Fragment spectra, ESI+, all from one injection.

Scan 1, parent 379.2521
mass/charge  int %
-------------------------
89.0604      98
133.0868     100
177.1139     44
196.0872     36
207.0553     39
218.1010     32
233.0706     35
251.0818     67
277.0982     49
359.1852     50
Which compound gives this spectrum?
Small ions: 89.0604 C4H9O2+. Often a marker: 89.0604 (polyethylene glycol unit); isomers are possible. Retention 216 s.

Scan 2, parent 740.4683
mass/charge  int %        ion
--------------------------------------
89.0606      44           C4H9O2+
131.0711     7            C6H11O3+
133.0868     100          C6H13O3+
134.0903     8
175.0979     8            C8H15O4+
177.1133     48           C8H17O4+
221.1399     11           C10H21O5+
723.4418     27           C32H67O17+ (NH3 lost)
724.4456     10
740.4684     28           C32H70NO17+ precursor
Which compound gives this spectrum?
[M+NH4]+ of C32H66O17; best candidate, uncertain: HO-PEG16-OH, OCCOCCOCCOCCOCCOCCOCCOCCOCCOCCOCCOCCOCCOCCOCCOCCO. Likely class: Organooxygen compounds. Retention 216 s.
Candidates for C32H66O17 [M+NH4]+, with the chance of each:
HO-PEG16-OH, OCCOCCOCCOCCOCCOCCOCCOCCOCCOCCOCCOCCOCCOCCOCCOCCO (69%)
not listed (31%)

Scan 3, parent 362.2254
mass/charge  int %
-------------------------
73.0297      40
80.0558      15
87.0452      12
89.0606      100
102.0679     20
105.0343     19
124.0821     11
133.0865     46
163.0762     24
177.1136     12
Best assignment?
Small ions: 89.0606 C4H9O2+, 87.0452 C4H7O2+, 73.0297 C3H5O2+. Often a marker: 89.0606 (polyethylene glycol unit); isomers are possible. Retention 217 s.

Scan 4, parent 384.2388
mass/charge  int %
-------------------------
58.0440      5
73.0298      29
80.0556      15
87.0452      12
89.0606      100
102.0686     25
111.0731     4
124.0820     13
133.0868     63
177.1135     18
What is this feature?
Small ions: 89.0606 C4H9O2+, 87.0452 C4H7O2+, 73.0298 C3H5O2+. Often a marker: 89.0606 (polyethylene glycol unit); isomers are possible. Ranked ion formulas (unconfirmed): C20H34NO6+ (69% of fragment height). Retention 220 s.

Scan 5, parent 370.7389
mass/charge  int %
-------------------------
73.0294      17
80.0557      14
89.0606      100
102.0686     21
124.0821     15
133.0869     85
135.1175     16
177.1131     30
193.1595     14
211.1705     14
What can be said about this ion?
Small ions: 135.1175 C10H15+, 89.0606 C4H9O2+, 73.0294 C3H5O2+. Often a marker: 89.0606 (polyethylene glycol unit); isomers are possible. Retention 216 s.

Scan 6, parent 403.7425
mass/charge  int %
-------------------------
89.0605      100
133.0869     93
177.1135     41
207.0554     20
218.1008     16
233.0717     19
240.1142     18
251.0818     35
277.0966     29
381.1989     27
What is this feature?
Small ions: 89.0605 C4H9O2+. Often a marker: 89.0605 (polyethylene glycol unit); isomers are possible. Retention 220 s.

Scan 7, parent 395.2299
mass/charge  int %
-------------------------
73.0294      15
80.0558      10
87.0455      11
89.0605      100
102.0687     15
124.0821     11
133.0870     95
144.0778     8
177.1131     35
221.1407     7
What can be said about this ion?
Probably not a sample metabolite as such: magnesium adduct ion, MgC18H33N3O5+. Retention 219 s.

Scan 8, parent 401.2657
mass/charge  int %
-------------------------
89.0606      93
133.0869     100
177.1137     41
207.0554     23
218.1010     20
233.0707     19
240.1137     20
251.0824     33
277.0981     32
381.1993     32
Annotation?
Small ions: 89.0606 C4H9O2+. Often a marker: 89.0606 (polyethylene glycol unit); isomers are possible. Retention 219 s.

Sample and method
Organism or sample type: Homo sapiens
Instrument: maXis
Preparation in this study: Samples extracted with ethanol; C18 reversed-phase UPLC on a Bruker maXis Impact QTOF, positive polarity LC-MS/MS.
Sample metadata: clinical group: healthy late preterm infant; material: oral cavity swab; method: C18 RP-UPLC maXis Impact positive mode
